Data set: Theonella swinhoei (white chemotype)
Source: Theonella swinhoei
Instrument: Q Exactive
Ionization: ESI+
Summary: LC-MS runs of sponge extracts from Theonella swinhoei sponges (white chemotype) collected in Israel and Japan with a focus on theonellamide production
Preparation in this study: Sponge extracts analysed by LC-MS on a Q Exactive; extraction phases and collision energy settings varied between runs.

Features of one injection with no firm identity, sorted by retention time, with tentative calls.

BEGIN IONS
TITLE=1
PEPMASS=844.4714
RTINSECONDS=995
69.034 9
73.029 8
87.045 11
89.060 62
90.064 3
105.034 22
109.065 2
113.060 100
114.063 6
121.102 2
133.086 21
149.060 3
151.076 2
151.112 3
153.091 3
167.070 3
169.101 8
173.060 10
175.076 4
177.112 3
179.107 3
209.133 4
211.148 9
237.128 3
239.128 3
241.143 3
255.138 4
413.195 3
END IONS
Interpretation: Small ions: 169.101 C13H13+, 113.060 C6H9O2+, 89.060 C4H9O2+, 87.045 C4H7O2+, 73.029 C3H5O2+, 69.034 C4H5O+. Formula: undetermined. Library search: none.

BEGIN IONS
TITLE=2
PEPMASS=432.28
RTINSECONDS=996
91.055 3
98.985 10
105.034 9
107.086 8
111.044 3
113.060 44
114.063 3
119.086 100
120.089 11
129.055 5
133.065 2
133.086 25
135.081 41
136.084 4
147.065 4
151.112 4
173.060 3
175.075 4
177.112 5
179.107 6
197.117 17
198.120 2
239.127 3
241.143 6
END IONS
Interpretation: Small ions: 119.086 C9H11+, 113.060 C6H9O2+, 107.086 C8H11+. Formula: undetermined. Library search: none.

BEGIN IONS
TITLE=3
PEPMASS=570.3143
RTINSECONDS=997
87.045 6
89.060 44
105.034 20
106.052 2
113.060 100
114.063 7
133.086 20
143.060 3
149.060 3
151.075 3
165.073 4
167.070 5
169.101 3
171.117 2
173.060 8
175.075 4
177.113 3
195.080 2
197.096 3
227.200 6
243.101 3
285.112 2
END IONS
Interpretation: Small ions: 113.060 C6H9O2+, 89.060 C4H9O2+, 87.045 C4H7O2+. Formula: undetermined. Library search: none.

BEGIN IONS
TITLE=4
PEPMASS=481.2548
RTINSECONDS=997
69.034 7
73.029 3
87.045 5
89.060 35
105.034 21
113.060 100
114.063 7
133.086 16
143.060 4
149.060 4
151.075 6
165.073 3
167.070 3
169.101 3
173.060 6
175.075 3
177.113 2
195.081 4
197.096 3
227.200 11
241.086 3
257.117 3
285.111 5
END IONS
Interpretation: Small ions: 113.060 C6H9O2+, 89.060 C4H9O2+, 87.045 C4H7O2+, 69.034 C4H5O+. Formula: undetermined. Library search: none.

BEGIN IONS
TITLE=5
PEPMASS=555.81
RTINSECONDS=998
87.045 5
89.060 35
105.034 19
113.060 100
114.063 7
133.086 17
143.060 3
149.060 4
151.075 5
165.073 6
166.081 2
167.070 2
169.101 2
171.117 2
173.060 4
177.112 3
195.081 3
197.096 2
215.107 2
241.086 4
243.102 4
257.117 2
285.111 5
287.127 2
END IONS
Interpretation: Small ions: 113.060 C6H9O2+, 89.060 C4H9O2+. Formula: undetermined. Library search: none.

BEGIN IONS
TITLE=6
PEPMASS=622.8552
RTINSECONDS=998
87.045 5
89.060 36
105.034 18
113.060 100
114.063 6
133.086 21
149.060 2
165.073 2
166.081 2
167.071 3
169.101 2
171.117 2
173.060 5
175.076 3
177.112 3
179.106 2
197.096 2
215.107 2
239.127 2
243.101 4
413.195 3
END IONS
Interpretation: Small ions: 113.060 C6H9O2+, 89.060 C4H9O2+, 87.045 C4H7O2+. Formula: undetermined. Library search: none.

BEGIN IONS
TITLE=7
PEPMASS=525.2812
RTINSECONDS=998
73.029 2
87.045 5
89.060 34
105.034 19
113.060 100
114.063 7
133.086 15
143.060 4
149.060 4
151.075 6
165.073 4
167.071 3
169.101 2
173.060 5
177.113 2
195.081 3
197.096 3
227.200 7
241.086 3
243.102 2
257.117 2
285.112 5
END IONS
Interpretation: Small ions: 113.060 C6H9O2+, 89.060 C4H9O2+. Formula: undetermined. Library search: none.

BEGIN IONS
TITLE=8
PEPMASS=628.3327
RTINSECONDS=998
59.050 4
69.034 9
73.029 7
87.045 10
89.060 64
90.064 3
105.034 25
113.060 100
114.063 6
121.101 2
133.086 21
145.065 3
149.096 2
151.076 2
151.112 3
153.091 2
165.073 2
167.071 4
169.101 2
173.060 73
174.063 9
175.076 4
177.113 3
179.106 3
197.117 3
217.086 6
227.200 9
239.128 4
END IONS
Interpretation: Small ions: 113.060 C6H9O2+, 89.060 C4H9O2+, 87.045 C4H7O2+, 73.029 C3H5O2+, 69.034 C4H5O+. Formula: undetermined. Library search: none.

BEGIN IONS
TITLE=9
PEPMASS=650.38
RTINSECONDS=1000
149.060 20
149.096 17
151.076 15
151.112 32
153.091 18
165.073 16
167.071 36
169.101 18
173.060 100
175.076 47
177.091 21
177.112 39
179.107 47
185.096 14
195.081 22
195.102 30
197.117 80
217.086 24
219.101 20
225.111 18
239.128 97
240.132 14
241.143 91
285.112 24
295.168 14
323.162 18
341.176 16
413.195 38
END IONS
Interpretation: Small ions: 169.101 C13H13+. Formula: undetermined. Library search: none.

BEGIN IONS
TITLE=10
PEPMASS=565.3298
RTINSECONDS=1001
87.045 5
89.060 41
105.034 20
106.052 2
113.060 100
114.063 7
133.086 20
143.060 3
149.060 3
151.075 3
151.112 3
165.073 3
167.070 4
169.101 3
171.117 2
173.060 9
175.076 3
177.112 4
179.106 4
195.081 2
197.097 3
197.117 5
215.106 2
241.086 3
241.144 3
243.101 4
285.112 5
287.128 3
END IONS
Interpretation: Small ions: 113.060 C6H9O2+, 89.060 C4H9O2+, 87.045 C4H7O2+. Formula: undetermined. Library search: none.

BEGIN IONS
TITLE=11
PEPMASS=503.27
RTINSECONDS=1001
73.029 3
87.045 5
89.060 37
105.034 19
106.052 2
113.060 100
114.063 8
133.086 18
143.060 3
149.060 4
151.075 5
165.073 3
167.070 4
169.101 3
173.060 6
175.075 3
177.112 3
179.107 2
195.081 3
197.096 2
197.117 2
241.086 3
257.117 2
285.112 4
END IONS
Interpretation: Small ions: 113.060 C6H9O2+, 89.060 C4H9O2+, 87.045 C4H7O2+. Formula: undetermined. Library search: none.

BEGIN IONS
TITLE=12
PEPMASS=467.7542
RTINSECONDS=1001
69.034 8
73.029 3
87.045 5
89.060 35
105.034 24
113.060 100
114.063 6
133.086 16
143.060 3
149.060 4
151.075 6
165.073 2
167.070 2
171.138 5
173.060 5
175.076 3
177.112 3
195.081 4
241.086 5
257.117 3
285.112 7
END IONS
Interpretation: Small ions: 113.060 C6H9O2+, 89.060 C4H9O2+, 69.034 C4H5O+. Formula: undetermined. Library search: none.

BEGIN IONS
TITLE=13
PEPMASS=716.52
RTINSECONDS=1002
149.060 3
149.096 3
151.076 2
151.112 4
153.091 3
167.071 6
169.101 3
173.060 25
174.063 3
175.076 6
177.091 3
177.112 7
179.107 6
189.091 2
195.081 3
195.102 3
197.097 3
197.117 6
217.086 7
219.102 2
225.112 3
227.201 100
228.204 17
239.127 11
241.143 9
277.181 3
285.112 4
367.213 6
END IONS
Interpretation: Formula: undetermined. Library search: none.

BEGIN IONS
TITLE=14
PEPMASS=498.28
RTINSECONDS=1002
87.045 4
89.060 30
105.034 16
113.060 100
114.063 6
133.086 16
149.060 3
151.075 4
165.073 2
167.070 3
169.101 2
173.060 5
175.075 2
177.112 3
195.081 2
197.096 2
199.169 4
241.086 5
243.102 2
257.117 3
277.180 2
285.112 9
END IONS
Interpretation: Small ions: 113.060 C6H9O2+, 89.060 C4H9O2+. Formula: undetermined. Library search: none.

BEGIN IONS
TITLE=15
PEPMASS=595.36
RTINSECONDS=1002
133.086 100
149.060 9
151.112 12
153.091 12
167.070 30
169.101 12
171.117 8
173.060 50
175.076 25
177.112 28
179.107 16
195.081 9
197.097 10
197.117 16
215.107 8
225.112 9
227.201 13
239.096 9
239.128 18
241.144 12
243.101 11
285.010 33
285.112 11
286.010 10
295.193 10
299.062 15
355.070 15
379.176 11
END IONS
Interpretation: Small ions: 171.117 C13H15+, 169.101 C13H13+. Formula: undetermined. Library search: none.

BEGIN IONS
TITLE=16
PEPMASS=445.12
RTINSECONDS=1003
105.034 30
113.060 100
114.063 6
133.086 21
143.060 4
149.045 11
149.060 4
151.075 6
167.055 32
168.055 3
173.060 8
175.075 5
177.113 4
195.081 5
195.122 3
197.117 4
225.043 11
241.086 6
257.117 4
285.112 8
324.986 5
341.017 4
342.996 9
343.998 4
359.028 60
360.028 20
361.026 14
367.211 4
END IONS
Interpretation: Likely siloxane background ion.

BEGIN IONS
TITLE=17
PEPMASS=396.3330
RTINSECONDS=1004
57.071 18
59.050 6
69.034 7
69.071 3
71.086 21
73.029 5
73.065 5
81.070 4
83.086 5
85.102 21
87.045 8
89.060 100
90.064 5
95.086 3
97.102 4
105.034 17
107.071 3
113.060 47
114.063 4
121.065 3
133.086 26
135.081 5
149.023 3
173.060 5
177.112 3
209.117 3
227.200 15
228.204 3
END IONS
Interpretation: Small ions: 113.060 C6H9O2+, 89.060 C4H9O2+, 87.045 C4H7O2+, 85.102 C6H13+, 73.029 C3H5O2+, 71.086 C5H11+, 69.034 C4H5O+, 59.050 C3H7O+, 57.071 C4H9+. Formula: undetermined. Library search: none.

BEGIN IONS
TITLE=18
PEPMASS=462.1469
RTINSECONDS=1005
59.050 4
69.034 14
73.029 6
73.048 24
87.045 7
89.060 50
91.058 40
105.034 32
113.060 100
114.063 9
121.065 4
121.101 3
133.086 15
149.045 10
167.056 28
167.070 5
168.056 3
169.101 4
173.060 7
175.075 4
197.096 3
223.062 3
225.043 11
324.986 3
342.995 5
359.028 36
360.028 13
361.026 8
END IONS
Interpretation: Small ions: 113.060 C6H9O2+, 89.060 C4H9O2+, 87.045 C4H7O2+, 73.029 C3H5O2+, 69.034 C4H5O+. Formula: undetermined. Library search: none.

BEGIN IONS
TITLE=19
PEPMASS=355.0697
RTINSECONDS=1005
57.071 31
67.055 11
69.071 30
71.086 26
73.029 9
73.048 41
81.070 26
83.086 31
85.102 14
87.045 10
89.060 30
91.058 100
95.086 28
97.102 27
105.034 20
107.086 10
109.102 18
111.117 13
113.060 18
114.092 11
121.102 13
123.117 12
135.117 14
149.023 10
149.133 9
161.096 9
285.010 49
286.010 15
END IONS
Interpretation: Small ions: 149.133 C11H17+, 135.117 C10H15+, 123.117 C9H15+, 121.102 C9H13+, 114.092 C6H12NO+, 113.060 C6H9O2+, 111.117 C8H15+, 109.102 C8H13+, 107.086 C8H11+, 97.102 C7H13+, 95.086 C7H11+, 89.060 C4H9O2+, 87.045 C4H7O2+, 85.102 C6H13+, 83.086 C6H11+, 81.070 C6H9+, 73.029 C3H5O2+, 71.086 C5H11+, 69.071 C5H9+, 67.055 C5H7+, 57.071 C4H9+. Formula: undetermined. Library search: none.
